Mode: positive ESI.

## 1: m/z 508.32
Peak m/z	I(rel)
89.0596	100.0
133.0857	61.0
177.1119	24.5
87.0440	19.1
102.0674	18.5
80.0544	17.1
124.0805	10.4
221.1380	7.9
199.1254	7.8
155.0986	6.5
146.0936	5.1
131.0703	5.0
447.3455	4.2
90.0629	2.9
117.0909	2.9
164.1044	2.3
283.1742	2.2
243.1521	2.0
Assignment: Low-mass fragments fit 131.0703 C6H11O3+, 89.0596 C4H9O2+, 87.0440 C4H7O2+. Possible markers: 89.0596 (polyethylene glycol unit). Formula: undetermined. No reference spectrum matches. Retention time: 370 s.

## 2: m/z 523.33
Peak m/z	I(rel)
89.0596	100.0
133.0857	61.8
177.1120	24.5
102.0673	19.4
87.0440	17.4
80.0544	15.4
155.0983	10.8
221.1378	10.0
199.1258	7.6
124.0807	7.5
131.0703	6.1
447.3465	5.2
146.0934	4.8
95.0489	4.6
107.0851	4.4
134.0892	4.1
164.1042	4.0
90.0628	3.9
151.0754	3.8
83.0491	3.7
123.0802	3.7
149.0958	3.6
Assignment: Low-mass fragments fit 131.0703 C6H11O3+, 89.0596 C4H9O2+, 87.0440 C4H7O2+. Possible markers: 89.0596 (polyethylene glycol unit). Formula: undetermined. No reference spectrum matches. Retention time: 374 s.

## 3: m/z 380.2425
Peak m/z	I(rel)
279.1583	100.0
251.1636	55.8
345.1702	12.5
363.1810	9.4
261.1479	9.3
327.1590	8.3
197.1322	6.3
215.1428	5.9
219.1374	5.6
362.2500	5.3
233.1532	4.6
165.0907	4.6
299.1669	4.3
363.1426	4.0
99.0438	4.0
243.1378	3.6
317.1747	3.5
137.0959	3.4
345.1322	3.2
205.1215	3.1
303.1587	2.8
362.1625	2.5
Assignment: Formula: undetermined. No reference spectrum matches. Retention time: 382 s.

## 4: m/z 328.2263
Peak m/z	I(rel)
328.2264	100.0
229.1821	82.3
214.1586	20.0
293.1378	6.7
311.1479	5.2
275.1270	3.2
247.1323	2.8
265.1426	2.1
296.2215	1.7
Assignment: Formula: undetermined. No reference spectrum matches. Retention time: 360 s.

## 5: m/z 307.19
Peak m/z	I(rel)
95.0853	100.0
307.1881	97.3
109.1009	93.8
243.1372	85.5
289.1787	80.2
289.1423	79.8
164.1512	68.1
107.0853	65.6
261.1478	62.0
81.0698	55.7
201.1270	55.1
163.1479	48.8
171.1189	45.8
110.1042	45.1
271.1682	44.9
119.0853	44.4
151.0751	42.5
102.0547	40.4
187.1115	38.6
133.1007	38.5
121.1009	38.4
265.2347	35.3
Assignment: Low-mass fragments fit 163.1479 C12H19+, 121.1009 C9H13+, 119.0853 C9H11+, 109.1009 C8H13+, 107.0853 C8H11+, 102.0547 C4H8NO2+, 95.0853 C7H11+, 81.0698 C6H9+. Formula: undetermined. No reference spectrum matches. Retention time: 389 s.

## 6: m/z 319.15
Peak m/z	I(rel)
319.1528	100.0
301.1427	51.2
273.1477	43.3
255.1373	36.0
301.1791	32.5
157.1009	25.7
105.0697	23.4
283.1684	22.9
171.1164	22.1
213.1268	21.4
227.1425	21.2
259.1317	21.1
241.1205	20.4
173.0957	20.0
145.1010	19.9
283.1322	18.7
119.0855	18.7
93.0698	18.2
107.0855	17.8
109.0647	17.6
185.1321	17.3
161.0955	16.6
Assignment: Low-mass fragments fit 157.1009 C12H13+, 119.0855 C9H11+, 109.0647 C7H9O+, 107.0855 C8H11+, 105.0697 C8H9+, 93.0698 C7H9+. Formula: undetermined. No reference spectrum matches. Retention time: 375 s.

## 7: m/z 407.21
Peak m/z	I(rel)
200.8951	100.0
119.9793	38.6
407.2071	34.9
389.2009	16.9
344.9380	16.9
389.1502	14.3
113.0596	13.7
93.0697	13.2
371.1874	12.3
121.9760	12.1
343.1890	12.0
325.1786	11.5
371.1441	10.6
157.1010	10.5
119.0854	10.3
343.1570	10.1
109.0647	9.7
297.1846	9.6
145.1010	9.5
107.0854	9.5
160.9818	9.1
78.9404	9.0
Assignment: Low-mass fragments fit 157.1010 C12H13+, 119.0854 C9H11+, 113.0596 C6H9O2+, 109.0647 C7H9O+, 107.0854 C8H11+, 93.0697 C7H9+. Formula: undetermined. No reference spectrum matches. Retention time: 385 s.

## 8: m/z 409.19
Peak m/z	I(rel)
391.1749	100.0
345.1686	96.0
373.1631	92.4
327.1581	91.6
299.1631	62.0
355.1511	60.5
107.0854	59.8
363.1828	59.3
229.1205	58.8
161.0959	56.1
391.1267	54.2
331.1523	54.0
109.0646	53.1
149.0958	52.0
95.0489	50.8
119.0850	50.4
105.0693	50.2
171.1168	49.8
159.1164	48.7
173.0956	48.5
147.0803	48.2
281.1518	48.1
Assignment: Likely calcium adduct ion: CaC17H36NO5Cl+. Retention time: 339 s.

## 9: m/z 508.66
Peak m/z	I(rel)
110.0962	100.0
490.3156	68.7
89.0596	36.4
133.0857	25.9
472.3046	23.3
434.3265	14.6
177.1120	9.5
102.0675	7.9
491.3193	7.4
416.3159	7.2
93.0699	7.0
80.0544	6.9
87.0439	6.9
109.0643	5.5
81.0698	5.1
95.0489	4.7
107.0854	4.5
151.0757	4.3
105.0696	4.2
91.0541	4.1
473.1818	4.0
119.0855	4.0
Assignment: Low-mass fragments fit 110.0962 C7H12N+, 109.0643 C7H9O+, 93.0699 C7H9+, 89.0596 C4H9O2+, 87.0439 C4H7O2+, 81.0698 C6H9+. Possible markers: 89.0596 (polyethylene glycol unit). Formula: undetermined. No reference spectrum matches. Retention time: 372 s.

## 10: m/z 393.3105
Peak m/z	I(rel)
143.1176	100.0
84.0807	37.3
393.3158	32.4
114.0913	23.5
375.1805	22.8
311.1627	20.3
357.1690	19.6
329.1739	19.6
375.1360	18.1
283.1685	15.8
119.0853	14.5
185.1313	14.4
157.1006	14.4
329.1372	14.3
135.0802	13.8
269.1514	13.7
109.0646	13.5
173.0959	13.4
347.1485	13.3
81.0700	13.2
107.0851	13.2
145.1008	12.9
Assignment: Low-mass fragments fit 157.1006 C12H13+, 143.1176 C7H15N2O+, 135.0802 C9H11O+, 119.0853 C9H11+, 114.0913 C6H12NO+, 109.0646 C7H9O+, 107.0851 C8H11+, 84.0807 C5H10N+, 81.0700 C6H9+. Possible markers: 84.0807 (lysine or pipecolate immonium). Formula: undetermined. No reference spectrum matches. Retention time: 365 s.

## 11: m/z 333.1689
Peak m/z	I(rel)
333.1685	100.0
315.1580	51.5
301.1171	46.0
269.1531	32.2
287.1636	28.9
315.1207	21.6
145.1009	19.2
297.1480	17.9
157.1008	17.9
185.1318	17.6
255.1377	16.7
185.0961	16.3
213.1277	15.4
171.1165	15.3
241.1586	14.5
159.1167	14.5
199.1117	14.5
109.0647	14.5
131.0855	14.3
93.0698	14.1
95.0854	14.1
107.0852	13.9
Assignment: Low-mass fragments fit 171.1165 C13H15+, 159.1167 C12H15+, 157.1008 C12H13+, 131.0855 C10H11+, 109.0647 C7H9O+, 107.0852 C8H11+, 95.0854 C7H11+, 93.0698 C7H9+. Formula: undetermined. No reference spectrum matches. Retention time: 379 s.

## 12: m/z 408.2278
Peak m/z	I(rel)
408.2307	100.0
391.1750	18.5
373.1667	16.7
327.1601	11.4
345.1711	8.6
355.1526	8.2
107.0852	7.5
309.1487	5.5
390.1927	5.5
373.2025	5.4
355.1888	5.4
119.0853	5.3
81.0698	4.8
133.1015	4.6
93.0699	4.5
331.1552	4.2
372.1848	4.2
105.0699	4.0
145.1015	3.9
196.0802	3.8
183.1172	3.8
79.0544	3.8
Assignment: Low-mass fragments fit 119.0853 C9H11+, 107.0852 C8H11+, 105.0699 C8H9+, 93.0699 C7H9+, 81.0698 C6H9+, 79.0544 C6H7+. Formula: undetermined. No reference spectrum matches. Retention time: 376 s.

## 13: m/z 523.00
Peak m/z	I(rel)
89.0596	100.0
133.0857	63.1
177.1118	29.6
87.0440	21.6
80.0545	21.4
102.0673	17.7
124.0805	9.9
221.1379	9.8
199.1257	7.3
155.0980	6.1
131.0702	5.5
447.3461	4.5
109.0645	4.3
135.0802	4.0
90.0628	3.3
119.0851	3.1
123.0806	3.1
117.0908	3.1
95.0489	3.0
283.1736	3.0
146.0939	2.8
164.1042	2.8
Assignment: Low-mass fragments fit 131.0702 C6H11O3+, 89.0596 C4H9O2+, 87.0440 C4H7O2+. Possible markers: 89.0596 (polyethylene glycol unit). Formula: undetermined. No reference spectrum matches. Retention time: 374 s.

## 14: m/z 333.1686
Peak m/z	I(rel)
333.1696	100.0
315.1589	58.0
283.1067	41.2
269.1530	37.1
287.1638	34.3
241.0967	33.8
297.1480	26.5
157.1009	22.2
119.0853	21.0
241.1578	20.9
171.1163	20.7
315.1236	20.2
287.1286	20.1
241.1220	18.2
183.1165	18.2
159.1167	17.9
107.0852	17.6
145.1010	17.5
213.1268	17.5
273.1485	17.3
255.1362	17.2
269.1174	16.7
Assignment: Low-mass fragments fit 171.1163 C13H15+, 159.1167 C12H15+, 157.1009 C12H13+, 119.0853 C9H11+, 107.0852 C8H11+. Formula: undetermined. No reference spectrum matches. Retention time: 346 s.

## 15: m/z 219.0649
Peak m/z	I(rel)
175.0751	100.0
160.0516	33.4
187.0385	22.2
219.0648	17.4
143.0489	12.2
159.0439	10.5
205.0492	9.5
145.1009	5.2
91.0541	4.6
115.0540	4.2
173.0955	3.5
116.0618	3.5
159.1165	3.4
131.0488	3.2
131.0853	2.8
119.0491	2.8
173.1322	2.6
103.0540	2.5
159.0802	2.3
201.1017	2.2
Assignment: Formula: undetermined. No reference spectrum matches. Retention time: 348 s.
